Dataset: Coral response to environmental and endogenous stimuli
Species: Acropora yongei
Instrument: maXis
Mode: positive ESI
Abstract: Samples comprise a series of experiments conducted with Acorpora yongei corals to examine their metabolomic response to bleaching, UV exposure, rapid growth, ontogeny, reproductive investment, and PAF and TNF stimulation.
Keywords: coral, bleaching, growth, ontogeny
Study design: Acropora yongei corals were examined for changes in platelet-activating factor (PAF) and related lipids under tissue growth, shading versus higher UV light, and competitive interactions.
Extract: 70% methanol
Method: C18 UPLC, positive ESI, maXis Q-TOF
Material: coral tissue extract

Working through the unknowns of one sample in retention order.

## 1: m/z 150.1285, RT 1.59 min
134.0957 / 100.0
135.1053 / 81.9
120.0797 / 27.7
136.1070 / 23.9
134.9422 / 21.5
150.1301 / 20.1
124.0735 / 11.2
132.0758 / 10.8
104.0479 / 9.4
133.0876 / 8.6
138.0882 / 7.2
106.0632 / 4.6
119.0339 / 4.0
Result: Tentative composition C10H16N+. (p = 0.90).
Assigned peaks: 134.0957 = C9H12N+ loss of CH4; 120.0797 = C8H10N+ loss of C2H6; 106.0632 = C7H8N+ loss of C3H8

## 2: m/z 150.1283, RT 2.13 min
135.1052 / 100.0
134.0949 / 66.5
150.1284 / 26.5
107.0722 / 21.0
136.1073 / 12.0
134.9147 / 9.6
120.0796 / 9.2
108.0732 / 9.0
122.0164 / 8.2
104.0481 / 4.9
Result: Tentative composition C10H16N+. (p = 0.90).
Assigned peaks: 150.1284 = C10H16N+ (precursor); 134.0949 = C9H12N+ loss of CH4; 120.0796 = C8H10N+ loss of C2H6

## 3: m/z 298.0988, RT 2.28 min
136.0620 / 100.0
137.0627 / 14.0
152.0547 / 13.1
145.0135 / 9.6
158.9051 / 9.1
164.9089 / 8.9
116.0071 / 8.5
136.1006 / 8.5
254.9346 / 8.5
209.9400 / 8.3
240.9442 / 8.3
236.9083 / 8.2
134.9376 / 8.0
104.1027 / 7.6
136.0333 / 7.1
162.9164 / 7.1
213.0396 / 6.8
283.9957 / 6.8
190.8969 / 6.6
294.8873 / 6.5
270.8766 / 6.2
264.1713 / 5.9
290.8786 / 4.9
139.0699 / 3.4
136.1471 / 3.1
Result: C11H16N5O3S+; most likely C11H15N5O3S as [M+H]+. No structure assigned. A better scan would help confirm this. (p = 0.81).
Assigned peaks: 152.0547 = C5H6N5O+; 136.0620 = C5H6N5+
Chance of each structure for C11H15N5O3S [M+H]+: 5'-methylthioadenosine, CSCC1OC(n2cnc3c(N)ncnc32)C(O)C1O (0.11); CSC1C(O)C(CO)OC1n1cnc2c(N)ncnc21 (0.04); CC1(n2cnc3c(N)ncnc32)OC(CO)C(O)C1S (0.04); none of these (0.81)

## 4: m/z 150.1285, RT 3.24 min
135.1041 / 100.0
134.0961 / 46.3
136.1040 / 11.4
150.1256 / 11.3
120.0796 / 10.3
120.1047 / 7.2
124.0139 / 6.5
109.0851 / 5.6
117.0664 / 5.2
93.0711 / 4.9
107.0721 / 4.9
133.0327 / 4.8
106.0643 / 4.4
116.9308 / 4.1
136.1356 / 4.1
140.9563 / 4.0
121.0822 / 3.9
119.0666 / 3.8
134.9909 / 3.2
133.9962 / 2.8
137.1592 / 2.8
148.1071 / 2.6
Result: The ion is C10H16N+. A better scan would help confirm this. (p = 0.96).
Assigned peaks: 134.0961 = C9H12N+ loss of CH4; 120.0796 = C8H10N+ loss of C2H6; 106.0643 = C7H8N+ loss of C3H8; 93.0711 = C7H9+ loss of C3H7N

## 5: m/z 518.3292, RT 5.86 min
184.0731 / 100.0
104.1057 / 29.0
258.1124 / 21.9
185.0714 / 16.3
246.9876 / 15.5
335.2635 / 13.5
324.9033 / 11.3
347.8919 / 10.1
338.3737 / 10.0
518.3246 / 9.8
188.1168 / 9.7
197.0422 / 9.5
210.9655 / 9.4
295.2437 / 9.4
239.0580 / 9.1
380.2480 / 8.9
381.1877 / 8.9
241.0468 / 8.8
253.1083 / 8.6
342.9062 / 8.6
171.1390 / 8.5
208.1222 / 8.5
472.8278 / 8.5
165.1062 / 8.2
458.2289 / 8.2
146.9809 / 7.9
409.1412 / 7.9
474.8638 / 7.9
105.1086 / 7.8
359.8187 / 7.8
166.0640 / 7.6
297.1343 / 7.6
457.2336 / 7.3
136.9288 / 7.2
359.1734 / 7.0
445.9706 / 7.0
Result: A weak lead: LPC 18:3, C26H48NO7P, [M+H]+. (p = 0.58).
Assigned peaks: 518.3246 = C26H49NO7P+ (precursor); 184.0731 = C5H15NO4P+; 171.1390 = C10H19O2+; 104.1057 = C5H14NO+

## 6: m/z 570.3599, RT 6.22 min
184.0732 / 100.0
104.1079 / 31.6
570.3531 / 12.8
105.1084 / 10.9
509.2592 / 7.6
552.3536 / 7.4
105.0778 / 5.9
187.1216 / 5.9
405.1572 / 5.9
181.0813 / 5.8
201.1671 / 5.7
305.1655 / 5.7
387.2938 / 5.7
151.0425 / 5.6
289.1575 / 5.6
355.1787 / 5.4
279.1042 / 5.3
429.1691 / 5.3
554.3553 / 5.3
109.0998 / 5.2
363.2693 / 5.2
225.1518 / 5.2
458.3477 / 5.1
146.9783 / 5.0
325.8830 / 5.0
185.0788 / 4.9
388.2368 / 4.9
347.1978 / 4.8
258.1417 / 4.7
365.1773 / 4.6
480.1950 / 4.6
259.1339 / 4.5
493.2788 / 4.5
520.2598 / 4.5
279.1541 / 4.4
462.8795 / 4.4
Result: C30H53NO7P+; most likely C30H52NO7P as [M+H]+. No structure assigned. Class: Glycerophospholipids. (p = 0.82).
Assigned peaks: 570.3531 = C30H53NO7P+ (precursor); 347.1978 = C17H32O5P+; 259.1339 = C16H19O3+; 184.0732 = C5H15NO4P+; 109.0998 = C8H13+; 104.1079 = C5H14NO+

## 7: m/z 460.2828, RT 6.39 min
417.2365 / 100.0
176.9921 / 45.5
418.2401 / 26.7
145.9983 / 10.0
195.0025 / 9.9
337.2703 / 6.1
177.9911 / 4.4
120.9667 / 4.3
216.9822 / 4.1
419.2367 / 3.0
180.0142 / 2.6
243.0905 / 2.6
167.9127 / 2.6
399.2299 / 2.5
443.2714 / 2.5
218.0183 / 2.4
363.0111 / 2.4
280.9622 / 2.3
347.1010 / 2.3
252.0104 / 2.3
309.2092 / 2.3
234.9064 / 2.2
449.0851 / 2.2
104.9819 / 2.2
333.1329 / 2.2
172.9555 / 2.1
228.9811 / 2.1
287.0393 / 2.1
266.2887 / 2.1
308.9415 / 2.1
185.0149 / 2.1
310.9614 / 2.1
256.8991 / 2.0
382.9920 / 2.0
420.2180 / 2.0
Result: A weak lead: LPE O-16:1, C21H44NO6P, [M+Na]+. (p = 0.59).
Assigned peaks: 417.2365 = C19H39NaO6P+ loss of C2H5N; 337.2703 = C19H38NaO3+; 195.0025 = C3H9NaO6P+; 176.9921 = C3H7NaO5P+; 120.9667 = C2H2O4P+

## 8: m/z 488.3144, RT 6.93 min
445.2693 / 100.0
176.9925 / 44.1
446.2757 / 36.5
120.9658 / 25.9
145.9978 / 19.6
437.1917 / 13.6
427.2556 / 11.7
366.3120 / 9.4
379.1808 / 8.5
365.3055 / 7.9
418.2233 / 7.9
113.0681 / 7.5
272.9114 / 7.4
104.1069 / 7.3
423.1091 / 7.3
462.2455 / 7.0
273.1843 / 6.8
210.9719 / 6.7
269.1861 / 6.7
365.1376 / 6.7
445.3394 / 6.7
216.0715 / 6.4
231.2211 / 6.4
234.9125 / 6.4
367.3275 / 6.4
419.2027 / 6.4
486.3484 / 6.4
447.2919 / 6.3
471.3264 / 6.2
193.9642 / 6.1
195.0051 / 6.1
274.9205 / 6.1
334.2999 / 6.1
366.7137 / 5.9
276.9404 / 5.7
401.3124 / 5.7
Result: A weak lead: LPE O-18:1, C23H48NO6P, [M+Na]+. (p = 0.58).
Assigned peaks: 447.2919 = C23H44O6P+ loss of H4NNa; 445.2693 = C21H43NaO6P+ loss of C2H5N; 427.2556 = C21H41NaO5P+ loss of C2H7NO; 401.3124 = C21H47NaO3P+ loss of C2HNO3; 366.3120 = C19H45NO3P+; 269.1861 = C12H30O4P+; 145.9978 = C2H6NNaO3P+; 104.1069 = C5H14NO+

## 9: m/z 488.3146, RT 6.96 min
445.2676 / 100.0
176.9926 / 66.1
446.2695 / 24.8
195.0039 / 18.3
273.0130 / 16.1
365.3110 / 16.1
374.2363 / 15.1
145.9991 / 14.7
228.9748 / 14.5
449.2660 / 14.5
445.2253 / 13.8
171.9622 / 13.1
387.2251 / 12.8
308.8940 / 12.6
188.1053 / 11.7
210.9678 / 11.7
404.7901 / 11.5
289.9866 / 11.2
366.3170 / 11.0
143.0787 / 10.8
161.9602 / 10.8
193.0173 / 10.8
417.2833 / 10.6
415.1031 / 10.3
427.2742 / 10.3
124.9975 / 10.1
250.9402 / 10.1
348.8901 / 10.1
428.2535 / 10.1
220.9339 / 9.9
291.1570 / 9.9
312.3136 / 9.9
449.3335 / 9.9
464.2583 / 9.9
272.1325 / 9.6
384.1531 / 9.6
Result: A weak lead: LPE O-18:1, C23H48NO6P, [M+Na]+. A better scan would help confirm this. (p = 0.51).
Assigned peaks: 445.2676 = C21H43NaO6P+ loss of C2H5N; 428.2535 = C20H40NNaO5P+ loss of C3H8O; 366.3170 = C19H45NO3P+

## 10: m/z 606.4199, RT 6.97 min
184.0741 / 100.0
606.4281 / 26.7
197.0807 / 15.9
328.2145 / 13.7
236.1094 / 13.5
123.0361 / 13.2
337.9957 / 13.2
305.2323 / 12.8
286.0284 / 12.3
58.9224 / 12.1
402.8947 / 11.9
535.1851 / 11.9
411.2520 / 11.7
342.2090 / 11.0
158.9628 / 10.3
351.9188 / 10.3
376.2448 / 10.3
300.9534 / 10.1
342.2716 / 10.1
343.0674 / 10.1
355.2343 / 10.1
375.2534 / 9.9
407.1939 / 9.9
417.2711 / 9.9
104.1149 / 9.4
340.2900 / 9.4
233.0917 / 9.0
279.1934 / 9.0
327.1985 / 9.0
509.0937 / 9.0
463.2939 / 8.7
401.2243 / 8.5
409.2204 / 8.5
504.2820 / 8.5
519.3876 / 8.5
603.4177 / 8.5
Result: A weak lead: PC 23:1, C31H60NO8P, [M+H]+. A better scan would help confirm this. (p = 0.66).
Assigned peaks: 411.2520 = C19H40O7P+; 328.2145 = C17H30NO5+; 305.2323 = C16H33O5+; 279.1934 = C17H27O3+; 236.1094 = C16H14NO+; 233.0917 = C10H18O4P+; 197.0807 = C10H13O4+

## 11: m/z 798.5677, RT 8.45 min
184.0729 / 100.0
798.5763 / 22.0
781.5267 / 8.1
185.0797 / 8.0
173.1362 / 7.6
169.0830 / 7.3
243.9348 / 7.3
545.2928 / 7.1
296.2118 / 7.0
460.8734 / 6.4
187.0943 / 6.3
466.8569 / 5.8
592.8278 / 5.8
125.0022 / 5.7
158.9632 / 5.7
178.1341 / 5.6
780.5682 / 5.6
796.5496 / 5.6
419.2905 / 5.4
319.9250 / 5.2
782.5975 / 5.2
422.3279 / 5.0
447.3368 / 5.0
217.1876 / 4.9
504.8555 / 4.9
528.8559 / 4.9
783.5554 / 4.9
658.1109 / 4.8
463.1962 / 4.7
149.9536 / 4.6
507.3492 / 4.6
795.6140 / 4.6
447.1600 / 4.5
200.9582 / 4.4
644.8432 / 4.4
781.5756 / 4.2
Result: Likely the lipid PC 36:4;O (C44H80NO9P, [M+H]+). (p = 0.75).
Assigned peaks: 545.2928 = C27H46O9P+; 422.3279 = C25H44NO4+; 187.0943 = C9H15O4+; 185.0797 = C9H13O4+; 184.0729 = C5H15NO4P+

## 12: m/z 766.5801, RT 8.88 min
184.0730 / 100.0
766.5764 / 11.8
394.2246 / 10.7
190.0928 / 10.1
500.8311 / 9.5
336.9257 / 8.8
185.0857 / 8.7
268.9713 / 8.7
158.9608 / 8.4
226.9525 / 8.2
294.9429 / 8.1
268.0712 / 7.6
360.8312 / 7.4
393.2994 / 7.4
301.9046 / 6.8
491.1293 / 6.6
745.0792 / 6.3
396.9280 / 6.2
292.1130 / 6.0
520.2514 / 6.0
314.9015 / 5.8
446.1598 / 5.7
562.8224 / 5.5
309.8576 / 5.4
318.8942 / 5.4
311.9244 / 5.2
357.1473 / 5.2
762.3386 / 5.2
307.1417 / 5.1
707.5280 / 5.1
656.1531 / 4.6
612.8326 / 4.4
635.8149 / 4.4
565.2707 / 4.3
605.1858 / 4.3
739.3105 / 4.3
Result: Tentative composition C44H81NO7P+. (p = 0.58).
Assigned peaks: 766.5764 = C44H81NO7P+ (precursor); 393.2994 = C24H41O4+; 268.0712 = C12H15NO4P+; 184.0730 = C5H15NO4P+

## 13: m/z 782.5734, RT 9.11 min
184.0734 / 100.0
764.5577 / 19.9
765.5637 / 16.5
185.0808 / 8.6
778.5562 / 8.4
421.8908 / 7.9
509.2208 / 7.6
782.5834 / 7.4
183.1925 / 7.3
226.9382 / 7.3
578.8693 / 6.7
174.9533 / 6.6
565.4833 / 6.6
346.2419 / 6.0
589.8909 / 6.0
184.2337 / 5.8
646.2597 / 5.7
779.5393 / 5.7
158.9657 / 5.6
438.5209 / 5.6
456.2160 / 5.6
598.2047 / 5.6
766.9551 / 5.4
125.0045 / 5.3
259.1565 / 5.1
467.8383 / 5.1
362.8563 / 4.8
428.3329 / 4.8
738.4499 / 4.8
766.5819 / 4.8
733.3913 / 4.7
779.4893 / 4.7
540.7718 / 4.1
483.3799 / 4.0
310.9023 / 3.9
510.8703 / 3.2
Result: Likely the lipid PC 36:4 (C44H80NO8P, [M+H]+). (p = 0.75).
Assigned peaks: 764.5577 = C44H79NO7P+ loss of H2O; 565.4833 = C35H65O5+; 456.2160 = C22H35NO7P+; 185.0808 = C9H13O4+

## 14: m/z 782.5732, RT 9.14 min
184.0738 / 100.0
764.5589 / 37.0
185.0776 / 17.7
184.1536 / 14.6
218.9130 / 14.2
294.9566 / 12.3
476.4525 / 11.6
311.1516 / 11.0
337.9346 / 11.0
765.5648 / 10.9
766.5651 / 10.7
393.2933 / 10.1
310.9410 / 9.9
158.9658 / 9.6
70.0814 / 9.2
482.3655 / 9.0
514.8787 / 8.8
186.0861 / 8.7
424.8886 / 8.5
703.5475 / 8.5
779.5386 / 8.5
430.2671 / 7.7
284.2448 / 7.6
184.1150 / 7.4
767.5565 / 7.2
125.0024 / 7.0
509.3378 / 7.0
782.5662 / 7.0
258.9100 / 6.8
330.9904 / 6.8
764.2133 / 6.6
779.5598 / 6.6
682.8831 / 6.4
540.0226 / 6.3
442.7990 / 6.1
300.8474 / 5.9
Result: Likely the lipid PC 36:4 (C44H80NO8P, [M+H]+). (p = 0.75).
Assigned peaks: 782.5662 = C44H81NO8P+ (precursor); 764.5589 = C44H79NO7P+ loss of H2O; 509.3378 = C29H50O5P+

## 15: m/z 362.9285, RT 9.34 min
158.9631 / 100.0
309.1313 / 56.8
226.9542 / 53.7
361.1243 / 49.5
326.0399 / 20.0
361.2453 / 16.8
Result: Reads as inorganic or metal-containing ion. A better scan would help confirm this. (p = 0.68)

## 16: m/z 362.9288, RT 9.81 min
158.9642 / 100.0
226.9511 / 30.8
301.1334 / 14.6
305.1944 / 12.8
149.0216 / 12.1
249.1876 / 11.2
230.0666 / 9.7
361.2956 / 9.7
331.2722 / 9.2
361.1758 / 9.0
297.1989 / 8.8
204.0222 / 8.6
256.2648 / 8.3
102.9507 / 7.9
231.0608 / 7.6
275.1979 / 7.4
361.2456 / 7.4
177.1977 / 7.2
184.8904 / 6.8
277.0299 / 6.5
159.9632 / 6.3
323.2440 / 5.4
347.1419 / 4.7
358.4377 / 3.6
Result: Reads as inorganic or metal-containing ion. A better scan would help confirm this. (p = 0.70)
